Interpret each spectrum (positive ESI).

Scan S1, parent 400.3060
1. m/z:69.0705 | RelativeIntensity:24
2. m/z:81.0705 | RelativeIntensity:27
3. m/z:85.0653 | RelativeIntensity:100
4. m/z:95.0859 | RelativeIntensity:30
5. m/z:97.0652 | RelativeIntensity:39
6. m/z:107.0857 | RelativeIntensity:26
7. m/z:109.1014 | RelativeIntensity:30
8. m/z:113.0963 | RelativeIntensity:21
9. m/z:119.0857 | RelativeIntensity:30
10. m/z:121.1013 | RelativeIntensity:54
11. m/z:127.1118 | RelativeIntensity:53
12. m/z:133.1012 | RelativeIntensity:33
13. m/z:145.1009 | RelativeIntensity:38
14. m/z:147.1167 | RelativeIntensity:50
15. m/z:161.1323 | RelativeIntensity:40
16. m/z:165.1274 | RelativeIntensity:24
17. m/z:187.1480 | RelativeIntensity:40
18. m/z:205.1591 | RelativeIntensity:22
By mass alone: 161.1323 C12H17+, 147.1167 C11H15+, 133.1012 C10H13+, 127.1118 C8H15O+, 119.0857 C9H11+, 113.0963 C7H13O+, 109.1014 C8H13+, 107.0857 C8H11+, 97.0652 C6H9O+, 95.0859 C7H11+, 85.0653 C5H9O+, 81.0705 C6H9+, 69.0705 C5H9+. No formula scored well. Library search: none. Observed at 227 s.

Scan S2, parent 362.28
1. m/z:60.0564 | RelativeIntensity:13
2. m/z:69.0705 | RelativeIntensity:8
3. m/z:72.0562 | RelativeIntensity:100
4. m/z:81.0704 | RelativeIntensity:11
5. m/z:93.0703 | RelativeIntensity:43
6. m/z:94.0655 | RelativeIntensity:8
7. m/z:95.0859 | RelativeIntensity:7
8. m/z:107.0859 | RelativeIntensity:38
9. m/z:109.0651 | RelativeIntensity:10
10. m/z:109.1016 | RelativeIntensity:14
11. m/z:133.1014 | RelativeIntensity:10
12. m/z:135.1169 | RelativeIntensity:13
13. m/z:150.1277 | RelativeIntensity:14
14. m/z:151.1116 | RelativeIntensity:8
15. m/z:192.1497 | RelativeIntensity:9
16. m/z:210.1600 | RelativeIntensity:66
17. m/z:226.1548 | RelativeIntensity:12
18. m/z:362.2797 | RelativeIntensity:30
By mass alone: 150.1277 C10H16N+, 133.1014 C10H13+, 109.1016 C8H13+, 109.0651 C7H9O+, 107.0859 C8H11+, 95.0859 C7H11+, 94.0655 C6H8N+, 93.0703 C7H9+, 81.0704 C6H9+, 69.0705 C5H9+. No formula scored well. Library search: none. Observed at 233 s.

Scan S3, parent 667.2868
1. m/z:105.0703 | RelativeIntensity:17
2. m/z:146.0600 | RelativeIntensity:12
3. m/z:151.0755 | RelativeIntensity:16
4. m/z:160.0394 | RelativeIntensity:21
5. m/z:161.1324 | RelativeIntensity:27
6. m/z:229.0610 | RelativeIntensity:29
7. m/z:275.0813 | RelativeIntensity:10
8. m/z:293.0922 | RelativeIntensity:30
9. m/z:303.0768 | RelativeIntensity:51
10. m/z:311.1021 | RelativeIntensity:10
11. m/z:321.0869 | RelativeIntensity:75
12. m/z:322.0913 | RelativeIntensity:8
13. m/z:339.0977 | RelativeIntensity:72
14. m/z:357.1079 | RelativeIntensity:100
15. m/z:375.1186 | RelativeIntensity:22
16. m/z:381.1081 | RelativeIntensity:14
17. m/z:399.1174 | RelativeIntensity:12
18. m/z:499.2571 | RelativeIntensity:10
By mass alone: 161.1324 C12H17+, 105.0703 C8H9+. No formula scored well. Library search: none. Observed at 236 s.

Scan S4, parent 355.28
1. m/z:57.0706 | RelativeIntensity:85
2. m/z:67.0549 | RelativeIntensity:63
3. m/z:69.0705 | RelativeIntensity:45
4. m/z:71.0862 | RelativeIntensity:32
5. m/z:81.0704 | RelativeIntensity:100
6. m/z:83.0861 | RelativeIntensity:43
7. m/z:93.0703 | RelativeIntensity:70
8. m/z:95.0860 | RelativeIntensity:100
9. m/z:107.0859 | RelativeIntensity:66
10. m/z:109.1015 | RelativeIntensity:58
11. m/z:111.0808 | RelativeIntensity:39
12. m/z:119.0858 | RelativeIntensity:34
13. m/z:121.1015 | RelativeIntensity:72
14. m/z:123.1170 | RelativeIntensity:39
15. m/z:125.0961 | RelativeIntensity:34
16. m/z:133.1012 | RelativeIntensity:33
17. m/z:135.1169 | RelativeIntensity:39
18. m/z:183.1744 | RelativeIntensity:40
By mass alone: 133.1012 C10H13+, 125.0961 C8H13O+, 123.1170 C9H15+, 119.0858 C9H11+, 111.0808 C7H11O+, 109.1015 C8H13+, 107.0859 C8H11+, 95.0860 C7H11+, 93.0703 C7H9+, 83.0861 C6H11+, 81.0704 C6H9+, 71.0862 C5H11+, 69.0705 C5H9+, 67.0549 C5H7+, 57.0706 C4H9+. No formula scored well. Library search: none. Observed at 237 s.

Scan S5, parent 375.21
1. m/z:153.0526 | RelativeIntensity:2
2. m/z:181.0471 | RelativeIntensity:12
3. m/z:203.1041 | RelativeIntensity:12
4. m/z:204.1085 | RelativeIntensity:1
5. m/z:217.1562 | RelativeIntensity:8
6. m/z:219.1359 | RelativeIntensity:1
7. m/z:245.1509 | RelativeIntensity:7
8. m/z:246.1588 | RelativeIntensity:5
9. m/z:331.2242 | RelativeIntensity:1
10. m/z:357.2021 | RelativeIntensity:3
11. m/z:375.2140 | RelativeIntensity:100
No formula scored well. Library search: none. Observed at 242 s.

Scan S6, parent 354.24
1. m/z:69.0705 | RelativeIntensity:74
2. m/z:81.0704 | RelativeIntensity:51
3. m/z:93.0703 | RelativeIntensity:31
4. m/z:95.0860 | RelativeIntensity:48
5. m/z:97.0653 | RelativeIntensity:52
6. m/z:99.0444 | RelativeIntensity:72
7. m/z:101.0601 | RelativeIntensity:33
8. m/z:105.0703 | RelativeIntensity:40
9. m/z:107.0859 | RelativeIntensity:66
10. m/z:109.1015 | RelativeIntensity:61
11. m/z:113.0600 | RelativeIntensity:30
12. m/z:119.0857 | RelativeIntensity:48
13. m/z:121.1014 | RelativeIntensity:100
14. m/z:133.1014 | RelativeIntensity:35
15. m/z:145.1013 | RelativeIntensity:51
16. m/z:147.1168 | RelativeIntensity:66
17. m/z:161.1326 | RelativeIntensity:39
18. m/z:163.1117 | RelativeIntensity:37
By mass alone: 161.1326 C12H17+, 147.1168 C11H15+, 145.1013 C11H13+, 133.1014 C10H13+, 119.0857 C9H11+, 113.0600 C6H9O2+, 109.1015 C8H13+, 107.0859 C8H11+, 105.0703 C8H9+, 101.0601 C5H9O2+, 99.0444 C5H7O2+, 97.0653 C6H9O+, 95.0860 C7H11+, 93.0703 C7H9+, 81.0704 C6H9+, 69.0705 C5H9+. No formula scored well. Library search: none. Observed at 243 s.

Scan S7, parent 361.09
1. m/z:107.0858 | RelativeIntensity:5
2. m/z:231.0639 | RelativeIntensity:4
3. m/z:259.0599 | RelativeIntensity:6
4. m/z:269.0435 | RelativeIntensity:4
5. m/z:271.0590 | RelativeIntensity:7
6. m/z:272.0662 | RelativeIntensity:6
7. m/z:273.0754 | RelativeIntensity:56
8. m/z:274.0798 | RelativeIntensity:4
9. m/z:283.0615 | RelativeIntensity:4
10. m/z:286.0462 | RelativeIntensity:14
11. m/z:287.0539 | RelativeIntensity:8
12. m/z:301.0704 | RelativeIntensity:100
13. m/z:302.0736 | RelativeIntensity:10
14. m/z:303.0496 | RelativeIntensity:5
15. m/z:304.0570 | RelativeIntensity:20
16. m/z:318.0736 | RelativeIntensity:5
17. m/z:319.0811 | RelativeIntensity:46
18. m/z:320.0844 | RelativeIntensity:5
By mass alone: 107.0858 C8H11+. No formula scored well. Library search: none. Observed at 245 s.

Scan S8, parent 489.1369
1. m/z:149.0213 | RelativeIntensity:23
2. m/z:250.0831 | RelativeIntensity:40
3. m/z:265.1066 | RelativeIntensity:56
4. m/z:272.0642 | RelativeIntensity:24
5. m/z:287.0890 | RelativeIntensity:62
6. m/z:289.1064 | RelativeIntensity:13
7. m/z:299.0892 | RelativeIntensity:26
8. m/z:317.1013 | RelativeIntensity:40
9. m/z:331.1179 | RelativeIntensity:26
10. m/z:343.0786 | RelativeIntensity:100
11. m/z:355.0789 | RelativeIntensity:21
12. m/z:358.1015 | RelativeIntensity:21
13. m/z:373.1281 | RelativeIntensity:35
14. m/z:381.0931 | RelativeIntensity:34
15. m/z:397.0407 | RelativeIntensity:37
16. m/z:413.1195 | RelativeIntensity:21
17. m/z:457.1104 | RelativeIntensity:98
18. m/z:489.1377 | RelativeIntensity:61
No formula scored well. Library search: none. Observed at 246 s.

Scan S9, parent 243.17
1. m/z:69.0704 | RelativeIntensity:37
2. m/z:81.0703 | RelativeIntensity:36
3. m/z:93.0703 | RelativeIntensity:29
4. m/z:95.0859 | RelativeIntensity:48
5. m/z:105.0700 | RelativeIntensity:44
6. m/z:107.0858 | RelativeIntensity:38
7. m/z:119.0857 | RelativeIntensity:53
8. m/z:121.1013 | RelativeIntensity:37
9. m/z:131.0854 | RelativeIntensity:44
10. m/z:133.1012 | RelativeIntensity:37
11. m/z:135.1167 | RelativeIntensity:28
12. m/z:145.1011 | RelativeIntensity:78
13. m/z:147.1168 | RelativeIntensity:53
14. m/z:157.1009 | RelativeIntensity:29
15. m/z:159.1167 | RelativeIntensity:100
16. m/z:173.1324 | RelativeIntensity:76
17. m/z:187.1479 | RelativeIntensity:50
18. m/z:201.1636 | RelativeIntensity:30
By mass alone: 147.1168 C11H15+, 133.1012 C10H13+, 107.0858 C8H11+, 95.0859 C7H11+, 93.0703 C7H9+, 81.0703 C6H9+, 69.0704 C5H9+. No formula scored well. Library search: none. Observed at 250 s.

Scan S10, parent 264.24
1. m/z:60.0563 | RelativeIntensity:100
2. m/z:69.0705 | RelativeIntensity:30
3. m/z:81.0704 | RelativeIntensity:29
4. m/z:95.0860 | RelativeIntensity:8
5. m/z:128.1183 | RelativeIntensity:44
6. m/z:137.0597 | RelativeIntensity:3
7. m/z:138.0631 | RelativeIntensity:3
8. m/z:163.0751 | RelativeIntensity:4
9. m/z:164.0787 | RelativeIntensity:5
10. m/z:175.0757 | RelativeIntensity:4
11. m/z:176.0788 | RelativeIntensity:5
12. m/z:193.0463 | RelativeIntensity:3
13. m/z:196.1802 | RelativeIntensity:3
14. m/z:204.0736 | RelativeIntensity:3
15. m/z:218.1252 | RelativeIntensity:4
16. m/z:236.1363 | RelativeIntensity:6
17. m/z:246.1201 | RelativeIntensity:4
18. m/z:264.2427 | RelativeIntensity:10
By mass alone: 128.1183 C6H14N3+, 69.0705 C5H9+. No formula scored well. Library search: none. Observed at 252 s.

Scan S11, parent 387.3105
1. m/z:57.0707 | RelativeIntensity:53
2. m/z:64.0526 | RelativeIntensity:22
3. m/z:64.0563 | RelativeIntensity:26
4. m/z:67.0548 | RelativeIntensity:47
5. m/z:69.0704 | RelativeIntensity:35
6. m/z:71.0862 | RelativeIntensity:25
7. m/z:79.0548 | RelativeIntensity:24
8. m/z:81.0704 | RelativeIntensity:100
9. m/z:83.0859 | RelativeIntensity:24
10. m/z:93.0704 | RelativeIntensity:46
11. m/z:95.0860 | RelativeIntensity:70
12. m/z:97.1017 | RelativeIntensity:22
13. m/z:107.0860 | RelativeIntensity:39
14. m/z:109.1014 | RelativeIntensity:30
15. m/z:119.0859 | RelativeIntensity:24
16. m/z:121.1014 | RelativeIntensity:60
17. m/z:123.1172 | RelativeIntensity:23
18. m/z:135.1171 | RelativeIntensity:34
By mass alone: 123.1172 C9H15+, 119.0859 C9H11+, 109.1014 C8H13+, 107.0860 C8H11+, 97.1017 C7H13+, 95.0860 C7H11+, 93.0704 C7H9+, 83.0859 C6H11+, 81.0704 C6H9+, 79.0548 C6H7+, 71.0862 C5H11+, 69.0704 C5H9+, 67.0548 C5H7+. No formula scored well. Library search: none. Observed at 252 s.

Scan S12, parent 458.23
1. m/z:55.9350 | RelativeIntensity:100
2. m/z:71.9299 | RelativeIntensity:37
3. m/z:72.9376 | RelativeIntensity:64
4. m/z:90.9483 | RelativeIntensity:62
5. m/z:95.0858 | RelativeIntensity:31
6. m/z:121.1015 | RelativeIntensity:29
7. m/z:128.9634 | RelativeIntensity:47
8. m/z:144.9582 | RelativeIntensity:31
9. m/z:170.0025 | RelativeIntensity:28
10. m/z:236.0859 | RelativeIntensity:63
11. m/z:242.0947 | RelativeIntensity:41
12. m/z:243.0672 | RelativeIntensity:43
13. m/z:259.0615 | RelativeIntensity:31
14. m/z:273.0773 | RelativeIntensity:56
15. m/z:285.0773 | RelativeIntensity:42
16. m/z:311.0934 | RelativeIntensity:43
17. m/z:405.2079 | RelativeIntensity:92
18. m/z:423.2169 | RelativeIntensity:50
By mass alone: 95.0858 C7H11+. No formula scored well. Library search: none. Observed at 252 s.

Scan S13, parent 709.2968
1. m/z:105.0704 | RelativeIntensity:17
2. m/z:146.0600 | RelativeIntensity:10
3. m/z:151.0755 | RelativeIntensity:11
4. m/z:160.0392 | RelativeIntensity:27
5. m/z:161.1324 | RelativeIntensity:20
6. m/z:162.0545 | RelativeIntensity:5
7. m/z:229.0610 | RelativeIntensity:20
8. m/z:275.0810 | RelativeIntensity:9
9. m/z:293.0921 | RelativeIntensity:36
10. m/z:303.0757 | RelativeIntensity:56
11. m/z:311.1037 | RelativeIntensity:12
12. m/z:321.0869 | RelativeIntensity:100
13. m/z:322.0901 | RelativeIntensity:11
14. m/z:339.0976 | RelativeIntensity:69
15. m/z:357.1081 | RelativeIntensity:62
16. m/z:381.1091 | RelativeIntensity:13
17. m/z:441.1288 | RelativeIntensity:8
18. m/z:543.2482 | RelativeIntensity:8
By mass alone: 161.1324 C12H17+, 105.0704 C8H9+. No formula scored well. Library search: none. Observed at 260 s.

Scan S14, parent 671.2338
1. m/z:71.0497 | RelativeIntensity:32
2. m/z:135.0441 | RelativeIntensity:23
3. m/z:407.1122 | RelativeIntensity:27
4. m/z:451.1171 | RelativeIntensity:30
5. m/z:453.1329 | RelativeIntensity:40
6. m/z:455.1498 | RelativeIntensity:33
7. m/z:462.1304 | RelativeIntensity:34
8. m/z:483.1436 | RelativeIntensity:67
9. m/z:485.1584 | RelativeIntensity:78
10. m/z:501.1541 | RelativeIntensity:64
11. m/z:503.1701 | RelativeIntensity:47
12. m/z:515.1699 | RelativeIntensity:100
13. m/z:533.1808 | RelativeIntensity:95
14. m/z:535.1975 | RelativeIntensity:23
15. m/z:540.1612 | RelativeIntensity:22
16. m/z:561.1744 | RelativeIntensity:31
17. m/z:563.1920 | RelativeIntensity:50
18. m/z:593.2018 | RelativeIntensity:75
By mass alone: 71.0497 C4H7O+. No formula scored well. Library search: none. Observed at 261 s.

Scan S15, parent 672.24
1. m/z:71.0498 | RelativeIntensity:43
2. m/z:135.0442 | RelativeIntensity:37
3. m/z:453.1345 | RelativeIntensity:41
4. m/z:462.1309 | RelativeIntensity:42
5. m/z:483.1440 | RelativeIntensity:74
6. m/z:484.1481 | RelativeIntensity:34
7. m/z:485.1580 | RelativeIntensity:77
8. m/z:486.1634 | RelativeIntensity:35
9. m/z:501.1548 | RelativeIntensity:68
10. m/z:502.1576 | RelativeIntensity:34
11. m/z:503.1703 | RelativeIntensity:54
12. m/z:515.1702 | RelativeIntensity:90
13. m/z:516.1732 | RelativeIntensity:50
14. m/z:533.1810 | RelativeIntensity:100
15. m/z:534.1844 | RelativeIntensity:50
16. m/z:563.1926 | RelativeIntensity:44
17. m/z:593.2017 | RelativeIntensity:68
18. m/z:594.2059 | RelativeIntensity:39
By mass alone: 71.0498 C4H7O+. No formula scored well. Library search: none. Observed at 262 s.

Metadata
Organism or sample type: Euphorbiaceae
Acquired on: Q-Exactive Plus
Preparation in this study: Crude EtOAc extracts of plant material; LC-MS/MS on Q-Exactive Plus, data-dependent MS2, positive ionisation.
Setting: New Caledonia
Method: Q-Exactive Plus, ddMS2, positive mode
Material: plant crude extract
Extract: ethyl acetate
Project: New Caledonian Euphorbiaceae part2
Repository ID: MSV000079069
